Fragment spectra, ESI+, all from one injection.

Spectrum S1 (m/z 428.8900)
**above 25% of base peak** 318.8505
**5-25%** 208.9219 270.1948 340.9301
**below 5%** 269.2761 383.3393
The ion is C9H16Cl6O4P+. A better scan would help confirm this. Much of the strong signal is not assigned to this ion. Elutes at 1.4 min.

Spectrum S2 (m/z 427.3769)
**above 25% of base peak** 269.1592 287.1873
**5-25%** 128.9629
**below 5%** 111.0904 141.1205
The ion is C26H51O4+. A better scan would help confirm this. Much of the strong signal is not assigned to this ion. Elutes at 1.4 min.

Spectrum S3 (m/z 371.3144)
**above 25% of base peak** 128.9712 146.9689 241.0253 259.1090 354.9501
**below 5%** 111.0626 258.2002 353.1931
The ion is C22H43O4+. A better scan would help confirm this. Much of the strong signal is not assigned to this ion. Elutes at 1.4 min.

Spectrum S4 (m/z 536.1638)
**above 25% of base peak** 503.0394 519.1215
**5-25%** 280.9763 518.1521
Reads as siloxane background ion. A better scan would help confirm this. Elutes at 1.5 min.

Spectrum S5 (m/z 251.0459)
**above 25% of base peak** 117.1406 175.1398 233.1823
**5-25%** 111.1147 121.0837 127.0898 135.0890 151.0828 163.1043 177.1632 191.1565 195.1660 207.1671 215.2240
Reads as inorganic or metal-containing ion. A better scan would help confirm this. Elutes at 1.5 min.

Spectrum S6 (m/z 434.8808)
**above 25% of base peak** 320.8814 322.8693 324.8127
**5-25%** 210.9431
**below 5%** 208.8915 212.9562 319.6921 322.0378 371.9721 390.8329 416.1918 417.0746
Reads as inorganic or metal-containing ion. Elutes at 1.7 min.

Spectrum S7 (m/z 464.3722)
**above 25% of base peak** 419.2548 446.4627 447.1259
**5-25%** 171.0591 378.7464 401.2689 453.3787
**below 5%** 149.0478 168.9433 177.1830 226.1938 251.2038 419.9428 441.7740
Ion formula probably C28H50NO4+. A better scan would help confirm this. Much of the strong signal is not assigned to this ion. Elutes at 1.8 min.

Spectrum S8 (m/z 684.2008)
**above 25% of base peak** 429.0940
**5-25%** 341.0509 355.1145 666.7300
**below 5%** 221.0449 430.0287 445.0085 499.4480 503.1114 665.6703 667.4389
Reads as siloxane background ion. A better scan would help confirm this. Elutes at 1.8 min.

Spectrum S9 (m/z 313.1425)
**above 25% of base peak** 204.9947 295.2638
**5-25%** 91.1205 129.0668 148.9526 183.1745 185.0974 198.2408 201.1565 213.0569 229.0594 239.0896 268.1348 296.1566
Ion formula probably C19H21O4+. A better scan would help confirm this. Elutes at 1.8 min.

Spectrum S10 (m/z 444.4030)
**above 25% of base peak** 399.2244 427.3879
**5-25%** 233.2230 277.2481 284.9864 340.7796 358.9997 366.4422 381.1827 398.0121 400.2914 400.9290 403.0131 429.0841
Ion formula probably C26H54NO4+. Much of the strong signal is not assigned to this ion. Elutes at 2.0 min.

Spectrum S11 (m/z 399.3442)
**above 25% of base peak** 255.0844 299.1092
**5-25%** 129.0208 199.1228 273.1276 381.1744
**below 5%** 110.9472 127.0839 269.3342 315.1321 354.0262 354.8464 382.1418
The ion is C24H47O4+. A better scan would help confirm this. Much of the strong signal is not assigned to this ion. Elutes at 2.0 min.

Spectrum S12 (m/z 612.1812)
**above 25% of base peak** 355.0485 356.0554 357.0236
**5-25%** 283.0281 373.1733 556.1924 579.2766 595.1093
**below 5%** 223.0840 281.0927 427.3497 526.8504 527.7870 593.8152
Reads as siloxane background ion. A better scan would help confirm this. Elutes at 2.0 min.

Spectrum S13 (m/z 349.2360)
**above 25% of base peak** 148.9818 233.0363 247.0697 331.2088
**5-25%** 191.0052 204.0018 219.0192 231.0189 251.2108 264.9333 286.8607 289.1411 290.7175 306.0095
Ion formula probably C21H33O4+. A better scan would help confirm this. Much of the strong signal is not assigned to this ion. Elutes at 2.1 min.

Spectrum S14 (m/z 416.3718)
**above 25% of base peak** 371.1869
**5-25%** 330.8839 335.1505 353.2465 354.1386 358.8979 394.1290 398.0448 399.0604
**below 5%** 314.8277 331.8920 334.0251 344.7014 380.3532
Ion formula probably C24H50NO4+. Much of the strong signal is not assigned to this ion. Elutes at 2.1 min.

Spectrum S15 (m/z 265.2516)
**above 25% of base peak** 265.2517 [C18H33O+ (precursor)]
**5-25%** 95.0855 [C7H11+] 97.1010 [C7H13+] 109.1013 [C8H13+] 111.1161 [C8H15+] 121.1004 [C9H13+] 128.9529 135.1163 [C10H15+] 146.0345 149.1320 [C11H17+] 207.1232 219.9203 247.2416 [C18H31+ (loss of H2O)]
**below 5%** 123.1166 [C9H15+]
The ion is C18H33O+. A better scan would help confirm this. Elutes at 2.1 min.

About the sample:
Organism: Mus musculus
Instrument: LTQ Orbitrap Velos
Treatment: mock (PBS)
Method: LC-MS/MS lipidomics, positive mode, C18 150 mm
Time: 4 days
Extract: MPLEx chloroform/methanol, lipid phase
Strain: C57BL/6J
Material: brain cortex
Data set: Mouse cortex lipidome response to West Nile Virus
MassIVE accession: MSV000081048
